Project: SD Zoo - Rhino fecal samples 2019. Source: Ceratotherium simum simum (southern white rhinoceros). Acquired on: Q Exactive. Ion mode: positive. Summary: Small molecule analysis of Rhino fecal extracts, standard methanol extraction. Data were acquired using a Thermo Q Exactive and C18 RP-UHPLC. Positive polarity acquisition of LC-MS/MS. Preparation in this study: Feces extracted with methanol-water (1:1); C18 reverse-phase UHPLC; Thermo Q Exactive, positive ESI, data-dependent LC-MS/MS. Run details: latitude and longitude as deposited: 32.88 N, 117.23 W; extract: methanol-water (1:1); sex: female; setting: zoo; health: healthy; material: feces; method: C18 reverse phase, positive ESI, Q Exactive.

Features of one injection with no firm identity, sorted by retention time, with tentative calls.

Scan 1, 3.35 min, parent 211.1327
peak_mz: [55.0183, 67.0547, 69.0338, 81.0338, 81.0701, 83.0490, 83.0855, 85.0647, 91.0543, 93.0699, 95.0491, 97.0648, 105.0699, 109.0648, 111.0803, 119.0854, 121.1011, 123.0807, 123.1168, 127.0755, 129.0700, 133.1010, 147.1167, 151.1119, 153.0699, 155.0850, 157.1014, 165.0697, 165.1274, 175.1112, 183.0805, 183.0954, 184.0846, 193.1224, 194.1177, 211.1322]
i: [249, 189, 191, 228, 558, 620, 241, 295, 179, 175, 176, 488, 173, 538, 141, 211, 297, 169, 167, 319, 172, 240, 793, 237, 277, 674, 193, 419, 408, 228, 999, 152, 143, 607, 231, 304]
assignment: ["C3H3O+", "C5H7+", "C4H5O+", "C5H5O+", "C6H9+", "C5H7O+", "C6H11+", "C5H9O+", "C7H7+", "C7H9+", "C6H7O+", "C6H9O+", "C8H9+", "C7H9O+", "C7H11O+", "C9H11+ (C3H8O3 lost)", "C9H13+ (C3H6O3 lost)", "C8H11O+ (C4H8O2 lost)", "C9H15+ (C3H4O3 lost)", "C7H11O2+ (C5H8O lost)", "C10H9+ (C2H10O3 lost)", "C10H13+ (C2H6O3 lost)", "C11H15+ (CH2O2 + H2O lost)", "C10H15O+ (C2H4O2 lost)", null, null, "C12H13+ (3 H2O lost)", null, "C11H17O+ (CH2O2 lost)", "C12H15O+ (2 H2O lost)", null, null, null, "C12H17O2+ (H2O lost)", null, "precursor"]
Composition C12H19O3+; not identified further.

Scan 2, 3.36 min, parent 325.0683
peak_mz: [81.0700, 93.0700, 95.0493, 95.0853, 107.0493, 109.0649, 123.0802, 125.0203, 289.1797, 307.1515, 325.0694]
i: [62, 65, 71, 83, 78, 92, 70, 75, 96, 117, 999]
assignment: ["C6H9+", "C7H9+", "C6H7O+", null, "C7H7O+", "C7H9O+", "C8H11O+", "C4H6NaO3+", null, null, "precursor"]
Ion formula probably C16H14NaO6+.
Structure candidates for C16H14O6 [M+Na]+, most likely first: COc1cc(C(=O)C(=O)c2ccc(O)c(OC)c2)ccc1O (20%); 4-[2-(4-carboxyphenoxy)ethoxy]benzoic acid, O=C(O)c1ccc(OCCOc2ccc(C(=O)O)cc2)cc1 (4%); something else (76%)

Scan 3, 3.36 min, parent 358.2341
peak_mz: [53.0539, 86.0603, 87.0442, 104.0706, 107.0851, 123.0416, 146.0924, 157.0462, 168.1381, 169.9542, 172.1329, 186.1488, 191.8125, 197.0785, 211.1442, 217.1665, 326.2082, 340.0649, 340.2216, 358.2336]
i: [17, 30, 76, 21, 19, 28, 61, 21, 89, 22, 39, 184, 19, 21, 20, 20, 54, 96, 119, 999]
assignment: [null, "C4H8NO+", "C4H7O2+", "C4H10NO2+", "C8H11+", null, "C5H12N3O2+", null, "C10H18NO+", null, "C9H18NO2+", "C10H20NO2+", null, "C8H11N3O3+•", "C11H19N2O2+", null, "C16H28N3O4+ (CH4O lost)", null, null, "precursor"]
Ion formula probably C17H32N3O5+. This scan alone may not settle the call.

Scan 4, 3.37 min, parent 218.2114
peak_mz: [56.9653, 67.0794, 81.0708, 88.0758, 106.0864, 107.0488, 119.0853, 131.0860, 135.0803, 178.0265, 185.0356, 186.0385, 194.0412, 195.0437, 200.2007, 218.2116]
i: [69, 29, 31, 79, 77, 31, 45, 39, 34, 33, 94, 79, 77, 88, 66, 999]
Composition C12H28NO2+; not identified further.

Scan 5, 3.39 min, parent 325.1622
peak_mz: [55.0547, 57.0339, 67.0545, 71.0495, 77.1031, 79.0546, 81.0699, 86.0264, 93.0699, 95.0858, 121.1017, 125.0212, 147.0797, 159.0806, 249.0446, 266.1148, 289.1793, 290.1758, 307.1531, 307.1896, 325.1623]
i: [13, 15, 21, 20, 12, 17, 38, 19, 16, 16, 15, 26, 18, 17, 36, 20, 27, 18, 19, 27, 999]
assignment: ["C4H7+", "C3H5O+", "C5H7+", "C4H7O+", null, "C6H7+", "C6H9+", null, "C7H9+", "C7H11+", "C9H13+", "C4H6NaO3+", "C10H11O+", "C11H11O+", null, null, null, null, null, null, "precursor"]
Ion formula probably C15H26NaO6+.

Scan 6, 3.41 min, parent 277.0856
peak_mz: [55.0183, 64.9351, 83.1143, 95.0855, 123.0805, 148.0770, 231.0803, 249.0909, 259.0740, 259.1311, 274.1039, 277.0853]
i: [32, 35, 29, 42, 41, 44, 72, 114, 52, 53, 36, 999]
Composition C18H13O3+; not identified further.

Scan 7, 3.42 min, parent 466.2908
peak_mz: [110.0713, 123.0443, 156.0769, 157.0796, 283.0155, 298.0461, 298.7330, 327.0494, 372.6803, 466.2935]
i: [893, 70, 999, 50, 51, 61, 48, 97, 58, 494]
assignment: ["C5H8N3+", "C7H7O2+", "C6H10N3O2+", null, null, null, null, null, null, "precursor"]
Ion formula probably C24H40N3O6+.

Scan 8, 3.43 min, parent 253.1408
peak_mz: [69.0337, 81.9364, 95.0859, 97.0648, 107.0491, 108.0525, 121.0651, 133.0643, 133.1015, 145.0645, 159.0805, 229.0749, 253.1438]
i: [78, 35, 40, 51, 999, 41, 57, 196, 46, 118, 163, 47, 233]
By mass alone: 97.0648 C6H9O+, 69.0337 C4H5O+. Candidate ion formulas, none certain: C12H22NaO4+, score 0.19. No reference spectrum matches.

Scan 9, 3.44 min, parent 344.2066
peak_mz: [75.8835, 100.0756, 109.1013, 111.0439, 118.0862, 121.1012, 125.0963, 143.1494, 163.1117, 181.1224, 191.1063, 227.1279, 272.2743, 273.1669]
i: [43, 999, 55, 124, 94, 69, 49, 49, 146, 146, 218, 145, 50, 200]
assignment: [null, "C5H10NO+", "C8H13+", "C6H7O2+", "C5H12NO2+", "C9H13+", "C8H13O+", null, "C11H15O+", "C11H17O2+", null, "C12H19O4+", null, null]
Ion C17H30NO6+, likely [M+H]+ of C17H29NO6; structure open.

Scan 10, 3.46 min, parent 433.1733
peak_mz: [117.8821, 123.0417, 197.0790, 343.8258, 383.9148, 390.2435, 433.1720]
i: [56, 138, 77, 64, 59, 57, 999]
Ion formula probably C23H26N2NaO5+.

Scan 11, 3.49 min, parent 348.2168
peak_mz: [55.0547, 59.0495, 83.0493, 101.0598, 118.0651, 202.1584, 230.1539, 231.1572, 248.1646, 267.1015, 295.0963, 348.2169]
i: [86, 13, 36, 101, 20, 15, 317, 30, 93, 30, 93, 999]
assignment: ["C4H7+", "C3H7O+", "C5H7O+", "C5H9O2+", "C8H8N+", "C14H20N+", "C15H20NO+", null, "C15H22NO2+", null, null, "precursor"]
Ion formula probably C20H30NO4+.
Structure candidates for C20H30NO4 [M]+, most likely first: O=C(O)CCCCCCCC=Cc1cccc[n+]1CCCCC(=O)O (in silico) (13%); O=C(O)CCCCCCCC=Cc1ccc[n+](CCCCC(=O)O)c1 (in silico) (4%); something else (83%)

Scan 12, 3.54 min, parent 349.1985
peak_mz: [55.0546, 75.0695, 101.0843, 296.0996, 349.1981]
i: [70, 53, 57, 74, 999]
Composition C18H30NaO5+; not identified further. This ion alone may not settle the call.

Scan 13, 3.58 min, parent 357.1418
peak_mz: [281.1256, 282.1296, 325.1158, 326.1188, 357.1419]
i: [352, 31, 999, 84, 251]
assignment: ["C15H18N2NaO2+ (C2H4O3 lost)", null, "C16H18N2NaO4+ (CH4O lost)", null, "precursor"]
Ion C17H22N2NaO5+, likely [M+Na]+ of C17H22N2O5; structure open. Likely class: Carboxylic acids and derivatives.

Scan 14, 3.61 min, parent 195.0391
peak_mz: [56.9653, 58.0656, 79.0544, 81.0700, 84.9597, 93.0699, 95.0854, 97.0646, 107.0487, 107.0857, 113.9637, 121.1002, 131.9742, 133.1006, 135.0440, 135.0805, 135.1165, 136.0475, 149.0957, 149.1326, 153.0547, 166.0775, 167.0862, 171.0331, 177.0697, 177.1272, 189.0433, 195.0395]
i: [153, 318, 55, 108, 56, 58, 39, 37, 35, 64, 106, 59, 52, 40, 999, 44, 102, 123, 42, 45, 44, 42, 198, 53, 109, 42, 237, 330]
No confident formula. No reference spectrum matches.

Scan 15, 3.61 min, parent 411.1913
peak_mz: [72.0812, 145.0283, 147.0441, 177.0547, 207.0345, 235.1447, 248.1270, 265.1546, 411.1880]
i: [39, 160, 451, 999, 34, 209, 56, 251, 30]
assignment: [null, "C9H5O2+", "C9H7O2+ coumaroyl acylium", "C10H9O3+ feruloyl acylium", null, "C13H19N2O2+ (*NCCCCNC(=O)C=Cc1ccc(O)cc1)", null, "C14H21N2O3+", "precursor"]
Likely COc1cc(C=CC(=O)NCCCCNC(=O)C=Cc2ccc(O)cc2)ccc1O (C23H26N2O5, [M+H]+). Likely class: Cinnamic acids and derivatives.
Structure candidates for C23H26N2O5 [M+H]+, most likely first: COc1cc(C=CC(=O)NCCCCNC(=O)C=Cc2ccc(O)cc2)ccc1O (71%); Coumaroyl feruloylputrescine, COc1cc(C=CC(=O)N(CCCCN)C(=O)C=Cc2ccc(O)cc2)ccc1O (4%); something else (25%)

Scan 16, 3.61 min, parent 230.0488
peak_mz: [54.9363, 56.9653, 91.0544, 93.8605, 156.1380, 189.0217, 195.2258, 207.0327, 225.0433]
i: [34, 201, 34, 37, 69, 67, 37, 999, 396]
Likely siloxane background ion.
